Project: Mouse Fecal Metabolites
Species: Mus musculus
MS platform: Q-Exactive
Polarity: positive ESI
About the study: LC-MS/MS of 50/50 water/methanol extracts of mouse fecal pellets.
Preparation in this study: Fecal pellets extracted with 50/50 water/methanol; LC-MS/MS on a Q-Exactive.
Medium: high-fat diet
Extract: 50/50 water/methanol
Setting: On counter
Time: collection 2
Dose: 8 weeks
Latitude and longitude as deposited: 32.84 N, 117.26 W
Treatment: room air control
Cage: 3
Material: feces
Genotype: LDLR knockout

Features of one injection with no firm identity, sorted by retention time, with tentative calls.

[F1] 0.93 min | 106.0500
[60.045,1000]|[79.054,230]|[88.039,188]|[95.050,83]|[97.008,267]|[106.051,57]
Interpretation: Likely SERINE, NC(CO)C(=O)O (C3H7NO3, [M+H]+). Class: Carboxylic acids and derivatives. Confidence 0.85.
Fragment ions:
106.051 = C3H8NO3+ precursor
88.039 = C3H6NO2+ loss of H2O
60.045 = C2H6NO+ loss of CH2O2
Possible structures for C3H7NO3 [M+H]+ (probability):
SERINE, NC(CO)C(=O)O 0.85
none of these 0.15

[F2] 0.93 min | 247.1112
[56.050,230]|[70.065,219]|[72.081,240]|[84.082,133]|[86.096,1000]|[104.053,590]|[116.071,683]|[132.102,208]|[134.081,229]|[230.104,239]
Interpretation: [M+H]+ of C10H18N2O3S; a weak lead is Methionylproline, CSCCC(N)C(=O)N1CCCC1C(=O)O or something close to it. Class: Carboxylic acids and derivatives. Confidence 0.69.
Fragment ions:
134.081 = C5H12NO3+ loss of C5H7NS
132.102 = C6H14NO2+ loss of C4H5NOS
116.071 = C5H10NO2+ loss of C5H9NOS
104.053 = C4H10NS+ loss of C6H9NO3
86.096 = C5H12N+ loss of C5H7NO3S
84.082 = C5H10N+ loss of C5H9NO3S
72.081 = C4H10N+ loss of C6H9NO3S
70.065 = C4H8N+ loss of C6H11NO3S
56.050 = C3H6N+ loss of C7H13NO3S
Possible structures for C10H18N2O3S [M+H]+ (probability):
Methionylproline, CSCCC(N)C(=O)N1CCCC1C(=O)O 0.69
none of these 0.31

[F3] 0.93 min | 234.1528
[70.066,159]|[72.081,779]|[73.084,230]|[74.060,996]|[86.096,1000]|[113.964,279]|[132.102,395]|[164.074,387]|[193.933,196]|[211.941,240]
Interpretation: Ion C10H21N2O4+, likely [M+H]+ of C10H20N2O4; structure open. Class: Carboxylic acids and derivatives. The selected precursor is its M+1 isotope peak. Confidence 0.86.
